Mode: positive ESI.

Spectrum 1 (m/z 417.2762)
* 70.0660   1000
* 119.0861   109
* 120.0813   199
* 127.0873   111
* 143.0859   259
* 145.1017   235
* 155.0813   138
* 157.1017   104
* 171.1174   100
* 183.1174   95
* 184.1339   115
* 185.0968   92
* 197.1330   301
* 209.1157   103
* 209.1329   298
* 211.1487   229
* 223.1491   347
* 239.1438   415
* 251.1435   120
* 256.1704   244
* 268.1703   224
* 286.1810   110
Small ions: 171.1174 C13H15+, 157.1017 C12H13+, 145.1017 C11H13+, 143.0859 C11H11+, 127.0873 C6H11N2O+, 120.0813 C8H10N+, 119.0861 C9H11+. Retention time: 11.3 min.

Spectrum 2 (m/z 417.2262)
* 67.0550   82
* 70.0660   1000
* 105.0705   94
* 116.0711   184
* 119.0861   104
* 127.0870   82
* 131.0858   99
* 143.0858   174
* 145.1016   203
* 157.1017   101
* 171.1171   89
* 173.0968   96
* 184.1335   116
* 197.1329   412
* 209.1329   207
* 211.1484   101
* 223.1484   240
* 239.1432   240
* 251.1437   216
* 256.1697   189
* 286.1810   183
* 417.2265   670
Small ions: 171.1171 C13H15+, 157.1017 C12H13+, 145.1016 C11H13+, 143.0858 C11H11+, 131.0858 C10H11+, 127.0870 C6H11N2O+, 119.0861 C9H11+, 116.0711 C5H10NO2+, 105.0705 C8H9+. Retention time: 11.3 min.

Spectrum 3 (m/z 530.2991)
* 70.0660   1000 "C4H8N+"
* 70.9895   37
* 71.0693   33
* 72.0815   39
* 82.0698   29
* 83.9490   31
* 86.0971   152 "C5H12N+"
* 87.0558   40 "C3H7N2O+"
* 101.0579   38
* 116.0712   46 "C5H10NO2+"
* 120.0815   60 "C8H10N+"
* 127.0872   197 "C6H11N2O+"
* 155.0818   276 "C7H11N2O2+"
* 163.7994   37
* 170.9612   38
* 209.1037   40
* 229.1553   961 "C11H21N2O3+"
* 261.0468   43
* 302.1504   67 "C16H20N3O3+"
* 345.3859   34
* 434.9118   35
* 519.2544   38
Tentatively CCC(C)C(NC(=O)C1CCCN1C(=O)C(Cc1ccccc1)NC(=O)C1CCCN1C(=O)CN)C(=O)O or a related isomer (C27H39N5O6, [M+H]+). Class: Polypeptides. Retention time: 11.3 min.
Chance of each structure for C27H39N5O6 [M+H]+: CC(C)CC(NC(=O)C1CCCN1C(=O)C(Cc1ccccc1)NC(=O)C1CCCN1C(=O)CN)C(=O)O 30%; CCC(C)C(NC(=O)C1CCCN1C(=O)C(Cc1ccccc1)NC(=O)C1CCCN1C(=O)CN)C(=O)O 21%; not listed 49%

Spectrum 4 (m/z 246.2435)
* 56.0675   6
* 57.0708   45 "C4H9+"
* 70.0660   109
* 71.0693   14
* 74.0261   9
* 74.0608   53
* 86.0972   44
* 88.0765   55
* 99.0637   12
* 102.0557   59
* 102.0920   9
* 106.0504   16
* 106.0871   56
* 120.0660   116
* 121.0847   53
* 123.1177   9 "C9H15+"
* 132.1025   10
* 182.1013   12
* 200.1650   15
* 218.1377   9
* 228.2325   42 "C14H30NO+ (loss of H2O)"
* 246.2434   1000 "C14H32NO2+ (precursor)"
The ion is C14H32NO2+. Retention time: 11.3 min.

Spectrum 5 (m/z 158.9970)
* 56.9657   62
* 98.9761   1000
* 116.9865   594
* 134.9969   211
Likely inorganic or metal-containing ion. Retention time: 11.3 min.

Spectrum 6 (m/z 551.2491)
* 67.9071   41
* 69.8893   35
* 70.0660   294 "C4H8N+"
* 86.0973   42 "C5H12N+"
* 116.0711   51 "C5H10NO2+"
* 134.1221   42
* 192.9879   43
* 229.1553   58 "C11H21N2O3+"
* 251.1373   190 "C11H20N2NaO3+"
* 295.1052   53 "C12H15N4O5+"
* 305.0905   77 "C16H14N2NaO3+"
* 323.1007   184
* 341.1112   51
* 420.1543   251 "C21H23N3NaO5+"
* 438.1646   424 "C21H25N3NaO6+"
* 533.2377   336 "C27H34N4NaO6+ (loss of H2O)"
* 551.2488   1000 "C27H36N4NaO7+ (precursor)"
C27H36N4NaO7+; most likely C27H36N4O7 as [M+Na]+. No structure assigned. This scan alone may not settle the call. Retention time: 11.4 min.

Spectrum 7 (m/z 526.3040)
* 70.0660   1000 "C4H8N+"
* 86.0607   85 "C4H8NO+"
* 86.0972   290 "C5H12N+"
* 93.8566   71
* 116.0711   369 "C5H10NO2+"
* 144.0812   85 "C10H10N+"
* 158.0839   134 "C10H10N2+•"
* 171.0922   437 "C11H11N2+"
* 181.0977   297 "C9H13N2O2+"
* 199.0872   81 "C12H11N2O+"
* 210.1285   69 "C15H16N+"
* 215.1396   822 "C10H19N2O3+"
* 227.1549   506 "C15H19N2+"
* 268.1459   78 "C16H18N3O+"
* 284.1767   324 "C17H22N3O+"
* 312.1715   582 "C18H22N3O2+"
* 370.3238   68
* 389.3039   79
* 389.8674   69
* 395.2295   651 "C19H31N4O5+"
* 413.2190   320 "C22H29N4O4+"
* 526.3057   147 "C28H40N5O5+ (precursor)"
Best ion formula, uncertain: C28H40N5O5+. Retention time: 11.4 min.

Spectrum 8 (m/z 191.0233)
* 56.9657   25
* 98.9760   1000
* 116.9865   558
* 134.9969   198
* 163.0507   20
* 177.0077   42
Reads as calcium adduct ion (CaC5H11O5+). Retention time: 11.4 min.

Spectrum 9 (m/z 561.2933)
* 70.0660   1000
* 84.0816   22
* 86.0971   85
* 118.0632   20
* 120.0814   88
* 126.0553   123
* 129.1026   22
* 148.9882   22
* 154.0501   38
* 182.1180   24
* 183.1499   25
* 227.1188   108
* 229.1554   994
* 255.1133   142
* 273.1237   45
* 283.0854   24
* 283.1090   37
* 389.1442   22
Small ions: 126.0553 C6H8NO2+, 120.0814 C8H10N+, 86.0971 C5H12N+. Retention time: 11.4 min.

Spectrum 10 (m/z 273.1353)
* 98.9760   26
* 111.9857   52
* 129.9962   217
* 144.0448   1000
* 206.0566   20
Formula candidates: C14H17N4O2+, score 0.68. If right, neutral C14H16N4O2, [M+H]+. Retention time: 11.4 min.

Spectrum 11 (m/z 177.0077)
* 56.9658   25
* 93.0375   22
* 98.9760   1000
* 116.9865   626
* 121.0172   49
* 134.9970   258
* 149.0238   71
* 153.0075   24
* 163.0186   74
Reads as calcium adduct ion (CaC4H9O5+). Retention time: 11.4 min.

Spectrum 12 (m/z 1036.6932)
* 72.0816   51 "C4H10N+"
* 84.0452   246 "C4H6NO+"
* 86.0971   1000 "C5H12N+"
* 102.0554   174 "C4H8NO2+"
* 185.1663   68 "C10H21N2O+"
* 199.1812   398 "C11H23N2O+"
* 201.1241   234 "C9H17N2O3+"
* 227.1755   257 "C12H23N2O2+"
* 328.1873   165 "C15H26N3O5+"
* 352.2487   238
* 370.2585   281 "C16H32N7O3+"
* 441.2714   167
* 483.3435   85
* 568.3737   50
* 596.4291   77
* 667.4379   65
* 685.4504   506
* 695.4999   61
* 901.8824   48
* 970.5374   52
* 1018.6802   66
* 1036.6945   272 "C53H94N7O13+ (precursor)"
C53H94N7O13+; most likely C53H93N7O13 as [M+H]+. No structure assigned. Class: Peptidomimetics. Retention time: 11.4 min.
Chance of each structure for C53H93N7O13 [M+H]+: Surfactin C, CC(C)CCCCCCCCCC1CC(O)=NC(CCC(=O)O)C(O)=NC(CC(C)C)C(O)=NC(CC(C)C)C(O)=NC(C(C)C)C(O)=NC(CC(=O)O)C(O)=NC(CC(C)C)C(O)=NC(CC(C)C)C(=O)O1 30%; CCCCCCCCCCCCC1CC(=O)NC(CCC(=O)O)C(=O)NC(CC(C)C)C(=O)NC(CC(C)C)C(=O)NC(C(C)C)C(=O)NC(CC(=O)O)C(=O)NC(CC(C)C)C(=O)NC(CC(C)C)C(=O)O1 15%; CC(C)CCCCCCCCCCC1OC(=O)C(CC(C)C)NC(=O)C(CC(C)C)NC(=O)C(CC(=O)O)NC(=O)C(C(C)C)NC(=O)C(CC(C)C)NC(=O)C(CC(C)C)NC(=O)C(CCC(=O)O)NC1=O 7%; CCC(C)CCCCCCCCC1CC(O)=NC(CCC(=O)O)C(O)=NC(CC(C)C)C(O)=NC(CC(C)C)C(O)=NC(C(C)C)C(O)=NC(CC(=O)O)C(O)=NC(CC(C)C)C(O)=NC(CC(C)C)C(=O)O1 6%; CCC(C)CCCCCCCCC1CC(=O)NC(CCC(=O)O)C(=O)NC(CC(C)C)C(=O)NC(CC(C)C)C(=O)NC(C(C)C)C(=O)NC(CC(=O)O)C(=O)NC(CC(C)C)C(=O)NC(C(C)CC)C(=O)O1 5%; not listed 37%

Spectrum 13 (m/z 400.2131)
* 70.0660   319 "C4H8N+"
* 93.0707   141 "C7H9+"
* 95.0499   246 "C6H7O+"
* 106.0505   152 "C3H8NO3+"
* 108.0813   64 "C7H10N+"
* 109.0655   131 "C7H9O+"
* 119.0862   174 "C9H11+"
* 121.0653   133 "C8H9O+"
* 136.1128   244 "C9H14N+"
* 145.1019   65 "C11H13+"
* 162.0919   70 "C10H12NO+"
* 164.1076   127 "C10H14NO+"
* 173.0967   206 "C12H13O+"
* 182.1183   589 "C10H16NO2+"
* 209.1337   127 "C16H17+"
* 228.0912   236
* 256.1229   116
* 269.1541   282 "C18H21O2+"
* 324.1857   72
* 356.2123   69
* 370.1908   1000
* 400.2133   261 "C23H30NO5+ (precursor)"
Best ion formula, uncertain: C23H30NO5+. Retention time: 11.4 min.

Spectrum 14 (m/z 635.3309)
* 70.0660   719 "C4H8N+"
* 86.0971   44 "C5H12N+"
* 93.8579   42
* 112.0763   473 "C6H10NO+"
* 196.0973   173 "C10H14NO3+"
* 213.1391   79 "C14H17N2+"
* 214.1081   47 "C10H16NO4+"
* 224.0922   50 "C11H14NO4+"
* 229.1553   1000 "C11H21N2O3+"
* 232.1194   267 "C10H18NO5+"
* 245.1295   53 "C14H17N2O2+"
* 246.1129   85 "C14H16NO3+"
* 259.1457   41 "C15H19N2O2+"
* 269.1293   38
* 287.1395   46 "C16H19N2O3+"
* 315.1712   60 "C18H23N2O3+"
* 343.1663   187 "C19H23N2O4+"
* 371.1612   138 "C20H23N2O5+"
* 376.2251   46 "C20H30N3O4+"
* 555.8042   40
* 572.8963   42
* 599.3114   51 "C31H43N4O8+ (loss of 2 H2O)"
C31H47N4O10+; most likely C31H46N4O10 as [M+H]+. No structure assigned. Retention time: 11.4 min.

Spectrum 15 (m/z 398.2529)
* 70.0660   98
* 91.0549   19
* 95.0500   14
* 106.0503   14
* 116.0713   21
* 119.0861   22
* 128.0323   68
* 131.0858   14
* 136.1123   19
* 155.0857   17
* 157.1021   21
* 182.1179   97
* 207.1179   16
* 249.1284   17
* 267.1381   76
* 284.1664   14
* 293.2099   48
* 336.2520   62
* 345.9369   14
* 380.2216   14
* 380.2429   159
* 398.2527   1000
Mass differences fit H2O to 380.2429. Small ions: 157.1021 C12H13+, 155.0857 C12H11+, 136.1123 C9H14N+, 131.0858 C10H11+, 119.0861 C9H11+, 116.0713 C5H10NO2+, 106.0503 C3H8NO3+, 91.0549 C7H7+. Retention time: 11.5 min.

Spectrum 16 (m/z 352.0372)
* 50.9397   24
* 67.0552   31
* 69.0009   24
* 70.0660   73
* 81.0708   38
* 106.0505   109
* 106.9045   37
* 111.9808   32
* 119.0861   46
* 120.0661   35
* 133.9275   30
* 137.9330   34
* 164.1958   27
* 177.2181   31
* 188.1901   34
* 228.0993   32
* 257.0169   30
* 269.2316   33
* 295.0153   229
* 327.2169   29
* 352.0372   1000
The ion is C15H11N3NaO4S+. This ion alone may not settle the call. Retention time: 11.5 min.

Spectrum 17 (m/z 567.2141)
* 70.0660   160 "C4H8N+"
* 88.0493   22
* 173.0005   25
* 190.0757   28
* 257.7905   23
* 267.1027   41 "C17H15O3+"
* 285.1132   241 "C17H17O4+"
* 303.1240   211 "C17H19O5+"
* 313.0882   33
* 329.0814   30 "C21H13O4+"
* 350.1842   28
* 357.0772   29 "C22H13O5+"
* 375.0872   83 "C22H15O6+"
* 375.8014   23
* 432.4255   25
* 446.2513   26
* 480.1424   27
* 490.9138   25
* 498.1560   40 "C29H24NO7+ (loss of C4H7N)"
* 521.2123   27
* 539.2188   157 "C32H31N2O6+ (loss of CO)"
* 567.2146   1000 "C33H31N2O7+ (precursor)"
Best ion formula, uncertain: C33H31N2O7+. Retention time: 11.5 min.

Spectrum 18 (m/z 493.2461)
* 70.0660   208 "C4H8N+"
* 130.0649   25
* 156.1753   29
* 195.0037   52
* 227.1187   261 "C14H15N2O+"
* 255.1137   1000 "C15H15N2O2+"
* 283.1086   787 "C16H15N2O3+"
* 380.1616   208 "C21H22N3O4+"
Best ion formula, uncertain: C27H33N4O5+. This ion alone may not settle the call. Retention time: 11.5 min.

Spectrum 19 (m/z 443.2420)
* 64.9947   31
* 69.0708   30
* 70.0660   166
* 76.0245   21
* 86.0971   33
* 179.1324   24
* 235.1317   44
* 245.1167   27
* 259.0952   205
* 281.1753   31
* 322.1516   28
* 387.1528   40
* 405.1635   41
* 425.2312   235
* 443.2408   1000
Mass differences fit H2O to 425.2312. Small ions: 86.0971 C5H12N+. Retention time: 11.5 min.

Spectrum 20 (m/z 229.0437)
* 70.0660   298
* 86.0067   394 "C3H4NS+"
* 144.0448   1000 "C9H6NO+ (piece *C(=O)c1c[nH]c2ccccc12)"
* 181.0978   342
* 205.0753   29
* 229.0437   186 "C12H9N2OS+ (precursor)"
Likely Indothiazinone, O=C(c1nccs1)c1c[nH]c2ccccc12 (C12H8N2OS, [M+H]+). Class: Indoles and derivatives. Retention time: 11.5 min.
Chance of each structure for C12H8N2OS [M+H]+: Indothiazinone, O=C(c1nccs1)c1c[nH]c2ccccc12 78%; not listed 22%

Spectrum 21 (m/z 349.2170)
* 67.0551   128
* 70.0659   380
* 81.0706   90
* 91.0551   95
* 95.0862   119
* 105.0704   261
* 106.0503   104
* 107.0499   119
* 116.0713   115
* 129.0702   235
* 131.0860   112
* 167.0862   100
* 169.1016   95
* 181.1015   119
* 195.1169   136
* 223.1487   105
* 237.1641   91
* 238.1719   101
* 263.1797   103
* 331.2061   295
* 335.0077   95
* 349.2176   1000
Mass differences fit H2O to 331.2061. Small ions: 169.1016 C13H13+, 131.0860 C10H11+, 129.0702 C10H9+, 116.0713 C5H10NO2+, 107.0499 C7H7O+, 106.0503 C3H8NO3+, 105.0704 C8H9+, 95.0862 C7H11+, 81.0706 C6H9+. Retention time: 11.5 min.

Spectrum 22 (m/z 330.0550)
* 111.9857   38
* 129.9962   51 "C4H4NO2S+"
* 141.0121   326 "C5H5N2OS+"
* 144.0448   1000 "C9H6NO+ (piece *C(=O)c1c[nH]c2ccccc12)"
* 169.0071   69 "C6H5N2O2S+"
* 187.0177   100
* 273.0335   178 "C13H9N2O3S+ (loss of C2H3NO)"
* 284.0495   126 "C14H10N3O2S+ (loss of CH2O2)"
* 330.0550   106 "C15H12N3O4S+ (precursor)"
Likely Indolokine A3, O=C(O)CNC(=O)c1csc(C(=O)c2c[nH]c3ccccc23)n1 (C15H11N3O4S, [M+H]+). Class: Carboxylic acids and derivatives. Retention time: 11.5 min.
Chance of each structure for C15H11N3O4S [M+H]+: Indolokine A3, O=C(O)CNC(=O)c1csc(C(=O)c2c[nH]c3ccccc23)n1 79%; not listed 21%

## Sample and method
Sample origin: Bacillus amyloliquefaciens
MS platform: Q Exactive
Preparation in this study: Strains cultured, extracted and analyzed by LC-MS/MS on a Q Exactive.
Strain: GZYCT-4
Dataset: Tiny Earth JGI strains Batch 1
MassIVE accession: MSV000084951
